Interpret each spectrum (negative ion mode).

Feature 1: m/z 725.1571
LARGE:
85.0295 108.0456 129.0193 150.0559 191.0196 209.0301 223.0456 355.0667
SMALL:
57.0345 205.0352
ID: Fragments with one fitting formula: 108.0456 C6H6NO-, 85.0295 C4H5O2-, 57.0345 C3H5O-. Energy setting: 27.5.

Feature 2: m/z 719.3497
LARGE:
61.9883 197.1181 [C11H17O3-] 209.1181 [C12H17O3-] 687.3226 [C33H51O15- (loss of CH4O)] 688.3266 719.3495 [C34H55O16- (precursor)]
SMALL:
59.0138 [C2H3O2-] 71.0138 [C3H3O2-] 83.0503 [C5H7O-] 179.1074 [C11H15O2-]
ID: Best ion formula, uncertain: C34H55O16-. Energy setting: 27.5.

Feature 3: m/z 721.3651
LARGE:
61.9883 171.1025 [C9H15O3-] 181.1233 [C11H17O2-] 207.1026 [C12H15O3-] 209.1181 [C12H17O3-] 225.1130 [C12H17O4-] 243.1233 [C12H19O5-] 689.3382 [C33H53O15- (loss of CH4O)] 690.3419
SMALL:
99.0088 [C4H3O3-]
ID: Best ion formula, uncertain: C34H57O16-. Energy setting: 27.5.

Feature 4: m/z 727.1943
LARGE:
59.0137 [C2H3O2-] 85.0294 [C4H5O2-] 87.0087 [C3H3O3-] 95.0138 [C5H3O2-] 97.0294 [C5H5O2-] 175.0246 [C6H7O6-] 199.0246 [C8H7O6-] 303.0719 [C12H15O9-] 387.0929 [C16H19O11-] 727.1946 [C28H39O22- (precursor)]
ID: C28H39O22-; most likely C28H40O22 as [M-H]-. No structure assigned. Energy setting: 27.5.

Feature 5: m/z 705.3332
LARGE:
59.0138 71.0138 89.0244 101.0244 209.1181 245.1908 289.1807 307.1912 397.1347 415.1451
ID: Fragments with one fitting formula: 101.0244 C4H5O3-, 89.0244 C3H5O3-, 71.0138 C3H3O2-, 59.0138 C2H3O2-. Often a marker: 89.0244 (lactate); isomers are possible. Energy setting: 27.5.

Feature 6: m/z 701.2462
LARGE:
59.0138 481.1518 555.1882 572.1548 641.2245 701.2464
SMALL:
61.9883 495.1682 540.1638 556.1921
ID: Formula candidates: C34H39F2N4O8S- (100% of fragment height). Assuming C34H39F2N4O8S-: fragments: 641.2245 C32H35F2N4O6S-, 572.1548 C32H27FNO6S-, 59.0138 C2H3O2-. Precursor loses C2H4O2 to 641.2245, C6H10O4 to 555.1882. Energy setting: 27.5.

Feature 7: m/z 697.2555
LARGE:
59.0138 [C2H3O2-] 71.0138 [C3H3O2-] 131.0714 [C6H11O3-] 185.0819 [C9H13O4-] 275.1136 [C12H19O7-] 317.1237 [C14H21O8-]
SMALL:
72.9930 [C2HO3-] 85.0660 [C5H9O-] 112.9881 [C4HO4-] 174.0167 [C6H6O6-•]
ID: Best ion formula, uncertain: C29H45O19-. Energy setting: 27.5.

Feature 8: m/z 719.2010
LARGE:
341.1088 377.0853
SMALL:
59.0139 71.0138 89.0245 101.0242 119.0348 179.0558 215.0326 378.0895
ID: Fragments with one fitting formula: 89.0245 C3H5O3-, 59.0139 C2H3O2-. Energy setting: 27.5.

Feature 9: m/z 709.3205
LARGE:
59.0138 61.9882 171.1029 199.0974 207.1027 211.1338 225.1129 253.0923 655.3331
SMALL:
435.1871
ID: Fragments with one fitting formula: 171.1029 C9H15O3-, 59.0138 C2H3O2-. Energy setting: 27.5.

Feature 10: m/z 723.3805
LARGE:
201.1132 [C10H17O4-] 209.1182 [C12H17O3-]
SMALL:
59.0138 [C2H3O2-] 71.0138 [C3H3O2-] 83.0502 [C5H7O-] 210.1213 227.1287 [C12H19O4-] 253.0930 [C9H17O8-] 268.0374 283.0605
ID: Best ion formula, uncertain: C34H59O16-. Energy setting: 27.5.

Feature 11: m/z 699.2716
LARGE:
59.0138 [C2H3O2-] 71.0138 [C3H3O2-] 85.0295 [C4H5O2-] 113.0244 [C5H5O3-] 519.2076 [C23H35O13-] 699.2712 [C29H47O19- (precursor)]
SMALL:
75.0087 [C2H3O3-] 89.0244 [C3H5O3-] 209.1180 [C12H17O3-] 249.0613 [C9H13O8-]
ID: C29H47O19-; most likely C29H48O19 as [M-H]-. No structure assigned. Energy setting: 27.5.

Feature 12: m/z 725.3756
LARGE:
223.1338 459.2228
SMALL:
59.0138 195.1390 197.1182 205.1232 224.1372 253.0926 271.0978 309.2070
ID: Formula candidates: C37H57O14- (89% of fragment height). Assuming C37H57O14-: fragment formulas: 459.2228 C22H35O10-, 309.2070 C18H29O4-, 271.0978 C16H15O4-, 253.0926 C9H17O8-, 223.1338 C13H19O3-, 205.1232 C13H17O2-, 197.1182 C11H17O3-, 195.1390 C12H19O2-, 59.0138 C2H3O2-. Energy setting: 27.5.

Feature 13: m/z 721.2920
LARGE:
59.0138 [C2H3O2-] 373.1866 [C18H29O8-]
SMALL:
71.0138 [C3H3O2-] 89.0244 [C3H5O3-] 96.9601 101.0244 [C4H5O3-] 113.0244 [C5H5O3-] 142.9986 [C5H3O5-] 161.0455 331.1759 [C16H27O7-]
ID: Best ion formula, uncertain: C32H49O18-. Energy setting: 27.5.

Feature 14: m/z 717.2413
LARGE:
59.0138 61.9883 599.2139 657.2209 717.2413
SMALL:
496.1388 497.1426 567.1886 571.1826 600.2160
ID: Precursor loses C2H4O2 to 657.2209, C6H10O4 to 571.1826. Fragments with one fitting formula: 59.0138 C2H3O2-. Energy setting: 27.5.

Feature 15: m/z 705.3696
LARGE:
59.0138 [C2H3O2-] 61.9883 71.0138 [C3H3O2-] 183.1389 [C11H19O2-] 209.1181 [C12H17O3-] 673.3434 [C33H53O14- (loss of CH4O)] 674.3467
SMALL:
227.1286 [C12H19O4-] 289.1806 [C18H25O3-] 307.1912 [C18H27O4-]
ID: Best ion formula, uncertain: C34H57O15-. Energy setting: 27.5.

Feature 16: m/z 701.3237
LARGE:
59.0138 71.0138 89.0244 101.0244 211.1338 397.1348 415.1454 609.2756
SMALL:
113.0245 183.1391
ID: Fragments with one fitting formula: 113.0245 C5H5O3-, 101.0244 C4H5O3-, 89.0244 C3H5O3-, 71.0138 C3H3O2-, 59.0138 C2H3O2-. Often a marker: 89.0244 (lactate); isomers are possible. Energy setting: 27.5.

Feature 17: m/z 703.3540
LARGE:
59.0138 [C2H3O2-]
SMALL:
71.0138 [C3H3O2-] 85.0295 [C4H5O2-] 101.0244 [C4H5O3-] 113.0245 161.0453 [C6H9O5-] 183.1389 [C11H19O2-] 301.1656 [C15H25O6-] 315.1810 [C16H27O6-] 357.1919 [C18H29O7-]
ID: Best ion formula, uncertain: C34H55O15-. Energy setting: 27.5.

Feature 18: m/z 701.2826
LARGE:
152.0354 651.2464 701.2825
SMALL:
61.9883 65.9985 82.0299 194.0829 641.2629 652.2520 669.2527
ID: Precursor loses C2H4O2 to 641.2629. Fragments with one fitting formula: 82.0299 C4H4NO-. Energy setting: 27.5.

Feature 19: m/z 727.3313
LARGE:
59.0138 [C2H3O2-] 293.2122 [C18H29O3-] 397.1344 [C15H25O12-] 415.1454 [C15H27O13-] 691.3556 [C33H55O15- (loss of HCl)] 727.3314 [C33H56ClO15- (precursor)]
SMALL:
71.0138 [C3H3O2-] 89.0243 [C3H5O3-] 211.1339 [C12H19O3-] 294.2155
ID: Best ion formula, uncertain: C33H56ClO15-. Energy setting: 27.5.

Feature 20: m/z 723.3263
LARGE:
59.0138 [C2H3O2-] 61.9883 80.9652 [HO3S-] 94.9808 [CH3O3S-] 225.0074 [C6H9O7S-] 723.3266 [C33H55O15S- (precursor)]
SMALL:
71.0137 [C3H3O2-] 79.9574 164.9863 [C4H5O5S-] 283.0604
ID: Best ion formula, uncertain: C33H55O15S-. Energy setting: 27.5.

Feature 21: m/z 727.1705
LARGE:
85.0295 [C4H5O2-] 129.0193 [C5H5O4-] 191.0197 [C6H7O7-] 195.0509 [C6H11O7-] 209.0303 [C6H9O8-] 385.0772 [C16H17O11-]
SMALL:
57.0345 [C3H5O-] 71.0138 [C3H3O2-] 147.0299 [C5H7O5-] 223.0458 [C7H11O8-]
ID: Best ion formula, uncertain: C31H35O20-. Energy setting: 27.5.

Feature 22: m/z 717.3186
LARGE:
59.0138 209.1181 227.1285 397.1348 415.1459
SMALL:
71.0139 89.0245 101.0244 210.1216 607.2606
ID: Fragments with one fitting formula: 101.0244 C4H5O3-, 89.0245 C3H5O3-, 71.0139 C3H3O2-, 59.0138 C2H3O2-. Energy setting: 27.5.

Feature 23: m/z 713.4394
LARGE:
78.9590 [O3P-] 110.9852 [CH4O4P-] 167.0114 [C4H8O5P-] 197.1181 [C11H17O3-] 253.2167 255.2325 [C16H31O2-] 477.2255 [C22H38O9P-] 713.4385 [C38H66O10P- (precursor)]
SMALL:
291.1967 [C18H27O3-] 309.2065
ID: Best ion formula, uncertain: C38H66O10P-. Class: Glycerophospholipids. Energy setting: 27.5.

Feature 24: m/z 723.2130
LARGE:
268.0375 [C15H8O5-•] 283.0610 [C16H11O5-]
SMALL:
240.0426 269.0409 284.0643 325.0717
ID: C33H39O18-; most likely C33H40O18 as [M-H]-. No structure assigned. Energy setting: 27.5.
Candidates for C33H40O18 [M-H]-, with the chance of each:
Acacetin 7-O-, COc1ccc(-c2cc(=O)c3c(O)cc(OC4OC(COC5OC(C)C(O)C(O)C5O)C(O)C(O)C4OC4OCC(O)C(O)C4O)cc3o2)cc1 0.30
COc1ccc(-c2cc(=O)c3c(O)cc(OC4OC(COC5OCC(O)C(O)C5O)C(O)C(O)C4OC4OC(C)C(O)C(O)C4O)cc3o2)cc1 (in silico) 0.04
other 0.66

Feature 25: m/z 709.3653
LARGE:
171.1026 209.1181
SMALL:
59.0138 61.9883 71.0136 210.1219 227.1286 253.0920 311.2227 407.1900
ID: Fragments with one fitting formula: 71.0136 C3H3O2-, 59.0138 C2H3O2-. Energy setting: 27.5.

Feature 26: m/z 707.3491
LARGE:
59.0138 [C2H3O2-] 71.0138 [C3H3O2-] 89.0244 [C3H5O3-] 101.0244 [C4H5O3-] 291.1964 [C18H27O3-] 309.2068 [C18H29O4-] 397.1346 [C15H25O12-] 415.1453 [C15H27O13-]
SMALL:
197.1181 [C11H17O3-] 310.2105
ID: Best ion formula, uncertain: C33H55O16-. Energy setting: 27.5.

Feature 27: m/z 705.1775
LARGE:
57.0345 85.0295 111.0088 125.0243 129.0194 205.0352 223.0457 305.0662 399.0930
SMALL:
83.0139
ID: Fragments with one fitting formula: 129.0194 C5H5O4-, 125.0243 C6H5O3-, 111.0088 C5H3O3-, 85.0295 C4H5O2-, 83.0139 C4H3O2-, 57.0345 C3H5O-. Energy setting: 27.5.

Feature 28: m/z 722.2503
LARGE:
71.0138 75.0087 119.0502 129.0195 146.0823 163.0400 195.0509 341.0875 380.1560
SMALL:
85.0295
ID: Formula candidates: C30H44NO19- (96% of fragment height); C23H49NO22P- (98% of fragment height). Assuming C30H44NO19-: assigned ions: 380.1560 C15H26NO10-, 341.0875 C15H17O9-, 195.0509 C6H11O7-, 163.0400 C9H7O3-, 146.0823 C6H12NO3-, 129.0195 C5H5O4-, 119.0502 C8H7O-, 85.0295 C4H5O2-, 75.0087 C2H3O3-, 71.0138 C3H3O2-. Energy setting: 27.5.

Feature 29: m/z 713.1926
LARGE:
74.0247 75.0087 [C2H3O3-] 85.0295 [C4H5O2-] 116.0354 129.0194 [C5H5O4-] 134.0374 [C8H6O2-•] 193.0505 [C10H9O4-] 195.0509 [C6H11O7-] 261.0877 371.0980 [C16H19O10-]
ID: C31H37O19-; most likely C31H38O19 as [M-H]-. No structure assigned. Energy setting: 27.5.

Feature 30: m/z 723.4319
LARGE:
61.9883 183.1389 [C11H19O2-] 277.2170 [C18H29O2-] 723.4323 [C39H63O12- (precursor)]
SMALL:
59.0138 [C2H3O2-] 71.0138 [C3H3O2-] 101.0243 [C4H5O3-] 165.1283 [C11H17O-] 253.0929 [C9H17O8-] 278.2206
ID: Best ion formula, uncertain: C39H63O12-. Energy setting: 27.5.

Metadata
Study organism: Robinia pseudoacacia
MS platform: Q Exactive
Study: Reference metabolome of Robinia pseudoacacia, several tissues, redundant spectra removed
